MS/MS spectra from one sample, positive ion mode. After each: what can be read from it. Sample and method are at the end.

{"Title": "F1", "PrecursorMz": 714.5047, "m_z": [87.0438,120.9849,184.0729,200.1224,203.1268,239.2337,313.2674,399.2332,573.4896,575.5059,576.5043,577.5182,578.5175,714.5009], "h": [136,43,89,53,74,45,43,42,42,202,96,999,124,55], "ion": ["C4H7O2+","","","","C10H19O4+","","","","","","","C35H70NaO4+ loss of C2H4NO4P","C36H68NO4+ loss of CH6NaO4P","C37H74NNaO8P+ precursor"]}
Call: Likely the lipid PE 32:0 (C37H74NO8P, [M+Na]+). Another ion of the same compound would help confirm this. tR 10.0 min.

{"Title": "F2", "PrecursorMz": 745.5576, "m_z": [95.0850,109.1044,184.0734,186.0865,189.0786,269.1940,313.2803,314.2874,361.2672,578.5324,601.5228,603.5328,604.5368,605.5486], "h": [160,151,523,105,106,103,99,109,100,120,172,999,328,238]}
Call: No confident formula. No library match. tR 10.0 min.

{"Title": "F3", "PrecursorMz": 692.5211, "m_z": [97.0997,125.1303,184.0726,240.2391,313.2681,549.4915,550.4900,551.5025,551.6096,552.5074,553.5069,575.5505,689.4329,690.4545], "h": [162,155,189,140,186,371,158,999,140,573,220,140,184,198], "ion": ["","","","","","C35H65O4+ loss of C2H10NO4P","","C35H67O4+ loss of C2H8NO4P","","","","","",""]}
Call: Best ion formula, uncertain: C37H75NO8P+. Class: Glycerophospholipids. tR 10.1 min.

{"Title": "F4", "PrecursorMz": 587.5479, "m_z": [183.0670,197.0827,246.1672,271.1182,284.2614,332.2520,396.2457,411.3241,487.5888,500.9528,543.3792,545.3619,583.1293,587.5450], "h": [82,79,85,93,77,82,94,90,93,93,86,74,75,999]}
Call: Best ion formula, uncertain: C36H72N2NaO2+. Another ion of the same compound would help confirm this. tR 10.3 min.

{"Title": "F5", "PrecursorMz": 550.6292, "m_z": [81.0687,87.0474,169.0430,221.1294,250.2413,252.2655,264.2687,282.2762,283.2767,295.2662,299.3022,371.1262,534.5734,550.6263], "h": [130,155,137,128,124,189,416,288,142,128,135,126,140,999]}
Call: Best ion formula, uncertain: C38H80N+. Some main peaks are unassigned, so the spectrum may be mixed. tR 10.3 min.

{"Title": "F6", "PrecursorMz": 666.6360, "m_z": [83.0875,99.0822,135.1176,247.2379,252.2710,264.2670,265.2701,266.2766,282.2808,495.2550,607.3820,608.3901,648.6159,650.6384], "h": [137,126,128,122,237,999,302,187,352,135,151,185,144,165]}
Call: Likely the lipid Cer 42:1;O3 (C42H83NO4, [M+H]+). Some main peaks are unassigned, so the spectrum may be mixed. tR 10.3 min.

{"Title": "F7", "PrecursorMz": 565.5651, "m_z": [281.2934,282.2799,283.2813,299.3053,300.3061,301.3143,309.3254,310.3107,311.3181,312.3177,327.3375,328.3403,563.3738,565.5674], "h": [185,786,131,234,61,34,125,999,133,45,165,63,30,75], "ion": ["C18H37N2+","C18H36NO+","","C18H39N2O+","","","C20H41N2+","C20H40NO+","","","C20H43N2O+","","","C36H73N2O2+ precursor"]}
Call: Likely N-[2-(hexadecanoylamino)ethyl]octadecanamide, CCCCCCCCCCCCCCCCCC(=O)NCCNC(=O)CCCCCCCCCCCCCCC or a close isomer (C36H72N2O2, [M+H]+). tR 10.4 min.
Candidates for C36H72N2O2 [M+H]+, with the chance of each: N-[2-(hexadecanoylamino)ethyl]octadecanamide, CCCCCCCCCCCCCCCCCC(=O)NCCNC(=O)CCCCCCCCCCCCCCC 72%; something else 28%

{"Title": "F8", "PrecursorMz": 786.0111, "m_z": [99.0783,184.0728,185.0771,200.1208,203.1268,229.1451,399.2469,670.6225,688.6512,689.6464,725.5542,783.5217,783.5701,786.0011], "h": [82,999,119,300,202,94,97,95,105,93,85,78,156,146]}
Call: No confident formula. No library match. tR 10.4 min.

{"Title": "F9", "PrecursorMz": 537.5337, "m_z": [148.1196,252.2688,253.0762,264.2670,265.2727,281.2959,282.2793,283.2800,284.2879,299.3050,311.3049,365.1876,377.1667,500.2846], "h": [60,61,63,398,124,151,999,222,76,223,60,64,66,66], "ion": ["","C17H34N+","","C18H34N+","","C18H37N2+","C18H36NO+","","","C18H39N2O+","C19H39N2O+","","",""]}
Call: Best ion formula, uncertain: C34H69N2O2+. tR 10.4 min.
Candidates for C34H68N2O2 [M+H]+, with the chance of each: N-[2-(hexadecanoylamino)ethyl]hexadecanamide, CCCCCCCCCCCCCCCC(=O)NCCNC(=O)CCCCCCCCCCCCCCC 32%; N-(2-aminoethyl)-N-hexadecanoylhexadecanamide, CCCCCCCCCCCCCCCC(=O)N(CCN)C(=O)CCCCCCCCCCCCCCC 4%; something else 64%

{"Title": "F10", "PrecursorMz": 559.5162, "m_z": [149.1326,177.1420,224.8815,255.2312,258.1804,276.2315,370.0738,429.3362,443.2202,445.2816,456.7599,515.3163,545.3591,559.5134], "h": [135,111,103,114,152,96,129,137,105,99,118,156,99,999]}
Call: Best ion formula, uncertain: C34H68N2NaO2+. Another ion of the same compound would help confirm this. tR 10.4 min.

{"Title": "F11", "PrecursorMz": 762.5958, "m_z": [87.0431,105.0542,123.1171,126.0057,150.0614,184.0729,185.0820,264.2698,305.1876,350.0615,437.1978,481.2489,719.4639,762.5873], "h": [60,59,61,59,52,999,117,50,58,57,50,53,56,62], "ion": ["C4H7O2+","C4H9O3+","C9H15+","","","","C9H13O4+","C18H34N+","","","","","",""]}
Call: Likely the lipid PC 34:0 (C42H84NO8P, [M+H]+). tR 10.5 min.

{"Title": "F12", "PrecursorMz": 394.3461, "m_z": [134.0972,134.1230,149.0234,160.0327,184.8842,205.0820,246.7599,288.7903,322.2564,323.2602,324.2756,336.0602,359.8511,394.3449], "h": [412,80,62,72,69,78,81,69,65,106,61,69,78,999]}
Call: [M+H]+ of C28H43N; a weak lead is DODPA, CC(C)(C)CC(C)(C)c1ccc(Nc2ccc(C(C)(C)CC(C)(C)C)cc2)cc1 or something close to it. tR 10.5 min.

{"Title": "F13", "PrecursorMz": 650.6402, "m_z": [128.8758,133.0959,168.0907,262.2536,264.2687,264.3186,265.2727,282.2801,362.2647,391.0630,630.6259,631.6188,647.4291,648.4319], "h": [98,97,87,205,999,103,233,307,94,94,87,93,178,97], "ion": ["","","","C18H32N+","C18H34N+","","","C18H36NO+","","","","","",""]}
Call: A weak lead: Cer 42:1;O2, C42H83NO3, [M+H]+. tR 10.5 min.

{"Title": "F14", "PrecursorMz": 648.6249, "m_z": [48.9135,121.1052,252.2736,262.2543,264.2691,265.2753,267.2765,280.2736,282.2804,292.3079,423.2054,587.5619,632.6238,645.6158], "h": [104,106,91,178,999,135,85,100,209,140,85,97,98,84], "ion": ["","","","C18H32N+","C18H34N+","","","","C18H36NO+","","","","",""]}
Call: Best ion formula, uncertain: C42H82NO3+. Class: Sphingolipids. tR 10.7 min.

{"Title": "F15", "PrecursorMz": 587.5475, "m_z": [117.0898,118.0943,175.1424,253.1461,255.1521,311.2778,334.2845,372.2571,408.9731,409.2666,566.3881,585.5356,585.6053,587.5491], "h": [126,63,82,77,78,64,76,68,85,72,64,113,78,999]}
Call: Best ion formula, uncertain: C36H72N2NaO2+. Another ion of the same compound would help confirm this. tR 10.8 min.

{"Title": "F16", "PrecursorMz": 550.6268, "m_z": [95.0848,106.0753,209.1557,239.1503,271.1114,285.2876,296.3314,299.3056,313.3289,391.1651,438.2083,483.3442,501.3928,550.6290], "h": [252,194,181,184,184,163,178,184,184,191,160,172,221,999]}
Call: Best ion formula, uncertain: C38H80N+. A better scan would help confirm this. Some main peaks are unassigned, so the spectrum may be mixed. tR 10.9 min.

{"Title": "F17", "PrecursorMz": 788.6094, "m_z": [87.0474,145.0846,174.0417,184.0736,184.9841,185.0778,255.1517,339.2964,619.5081,689.6373,726.5440,742.6266,785.4977,788.6174], "h": [192,108,102,999,123,212,126,104,106,110,115,100,106,130], "ion": ["","C7H13O3+","","","C3H6O7P+","","","","C35H72O6P+ loss of C9H15NO2","","C41H77NO7P+ loss of C3H10O","","","C44H87NO8P+ precursor"]}
Call: A weak lead: PC 36:1, C44H86NO8P, [M+H]+. A better scan would help confirm this. tR 10.9 min.

{"Title": "F18", "PrecursorMz": 565.5624, "m_z": [252.2658,264.2671,265.2699,281.3001,282.2784,284.2876,299.3005,300.3077,309.3275,310.3095,311.3121,327.3368,328.3353,565.5638], "h": [156,341,144,280,999,143,163,156,510,675,229,250,141,168], "ion": ["","C18H34N+","","","C18H36NO+","","","","C20H41N2+","C20H40NO+","","C20H43N2O+","","C36H73N2O2+ precursor"]}
Call: [M+H]+ of C36H72N2O2; a weak lead is N-[2-(hexadecanoylamino)ethyl]octadecanamide, CCCCCCCCCCCCCCCCCC(=O)NCCNC(=O)CCCCCCCCCCCCCCC or something close to it. A better scan would help confirm this. tR 10.9 min.
Candidates for C36H72N2O2 [M+H]+, with the chance of each: N-[2-(hexadecanoylamino)ethyl]octadecanamide, CCCCCCCCCCCCCCCCCC(=O)NCCNC(=O)CCCCCCCCCCCCCCC 65%; something else 35%

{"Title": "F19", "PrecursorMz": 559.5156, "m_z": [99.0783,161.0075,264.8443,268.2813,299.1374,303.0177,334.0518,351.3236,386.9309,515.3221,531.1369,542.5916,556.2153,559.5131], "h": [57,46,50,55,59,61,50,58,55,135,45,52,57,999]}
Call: Best ion formula, uncertain: C34H68N2NaO2+. Another ion of the same compound would help confirm this. tR 11.0 min.

{"Title": "F20", "PrecursorMz": 566.5552, "m_z": [252.2698,253.2677,254.2488,264.2678,265.2733,281.2962,282.2786,283.2825,284.2953,299.3081,310.3100,311.3123,312.3369,548.5350], "h": [210,58,112,999,145,237,633,114,97,98,372,68,61,69], "ion": ["C17H34N+","","C16H32NO+","C18H34N+","","","C18H36NO+","","C18H38NO+","","C20H40NO+","","",""]}
Call: A weak lead: Cer 36:1;O2, C36H71NO3, [M+H]+. A better scan would help confirm this. tR 11.0 min.

{"Title": "F21", "PrecursorMz": 650.6392, "m_z": [150.8490,151.9865,169.0535,252.2762,264.2678,265.2728,282.2792,283.2894,311.3163,589.5504,612.9900,632.6946,647.4262,648.4553], "h": [110,106,96,94,999,241,372,170,113,131,96,108,157,118], "ion": ["","","","","C18H34N+","","C18H36NO+","","","","","","",""]}
Call: Best ion formula, uncertain: C42H84NO3+. A better scan would help confirm this. tR 11.3 min.

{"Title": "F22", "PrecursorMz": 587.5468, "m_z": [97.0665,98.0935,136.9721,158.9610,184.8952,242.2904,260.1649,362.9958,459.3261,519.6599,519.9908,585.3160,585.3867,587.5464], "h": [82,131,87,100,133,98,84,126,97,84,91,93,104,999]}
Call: Best ion formula, uncertain: C36H72N2NaO2+. Another ion of the same compound would help confirm this. tR 11.4 min.

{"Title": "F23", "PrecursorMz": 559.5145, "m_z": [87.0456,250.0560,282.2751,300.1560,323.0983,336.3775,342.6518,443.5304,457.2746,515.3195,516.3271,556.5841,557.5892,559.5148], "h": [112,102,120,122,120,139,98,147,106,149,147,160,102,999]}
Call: Best ion formula, uncertain: C34H68N2NaO2+. Another ion of the same compound would help confirm this. tR 11.5 min.

{"Title": "F24", "PrecursorMz": 718.5355, "m_z": [98.1070,107.0870,117.0939,135.1146,184.0748,195.1755,203.1241,239.2301,575.4972,576.5062,577.5151,577.5811,578.5250,579.5149], "h": [143,135,135,145,154,135,220,154,295,141,999,205,197,190], "ion": ["","","","","","C13H23O+","","","","","C37H69O4+ loss of C2H8NO4P","","C33H73NO4P+ loss of C6H4O4",""]}
Call: Best ion formula, uncertain: C39H77NO8P+. Class: Glycerophospholipids. tR 11.7 min.

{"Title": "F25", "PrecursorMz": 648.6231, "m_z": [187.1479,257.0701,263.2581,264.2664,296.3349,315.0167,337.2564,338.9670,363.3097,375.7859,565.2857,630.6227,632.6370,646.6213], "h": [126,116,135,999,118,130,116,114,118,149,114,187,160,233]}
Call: Best ion formula, uncertain: C42H82NO3+. A better scan would help confirm this. tR 11.7 min.

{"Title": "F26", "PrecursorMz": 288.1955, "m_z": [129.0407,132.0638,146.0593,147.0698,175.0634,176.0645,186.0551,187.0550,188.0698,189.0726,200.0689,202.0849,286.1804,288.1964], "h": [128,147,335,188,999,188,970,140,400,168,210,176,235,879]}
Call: Composition C18H26NO2+; not identified further. tR 11.8 min.

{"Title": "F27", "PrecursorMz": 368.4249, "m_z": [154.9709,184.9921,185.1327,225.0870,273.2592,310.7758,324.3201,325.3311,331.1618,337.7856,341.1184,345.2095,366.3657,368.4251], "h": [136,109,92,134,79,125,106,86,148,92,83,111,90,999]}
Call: Best ion formula, uncertain: C25H54N+. A better scan would help confirm this. tR 12.0 min.

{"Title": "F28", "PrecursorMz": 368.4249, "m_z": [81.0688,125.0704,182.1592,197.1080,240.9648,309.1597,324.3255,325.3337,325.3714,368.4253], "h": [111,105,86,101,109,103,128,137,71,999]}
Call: Best ion formula, uncertain: C25H54N+. tR 12.5 min.

{"Title": "F29", "PrecursorMz": 286.1799, "m_z": [104.0522,128.0490,130.0672,142.0651,146.0621,147.0644,148.0690,175.0623,176.0658,186.0540,187.0643,188.0681,189.0744,286.1810], "h": [119,113,117,91,316,183,94,999,180,663,187,249,199,190], "ion": ["","C9H6N+ loss of C9H18O2","","C10H8N+ loss of C8H16O2","","","","","","C11H8NO2+ loss of C7H16","","","","C18H24NO2+ precursor"]}
Call: Likely formula C18H23NO2 ([M+H]+, ion C18H24NO2+). tR 12.5 min.

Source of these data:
Acquired on: maXis
Sample metadata: run type: blank
Data set: CF Strains ASM Media
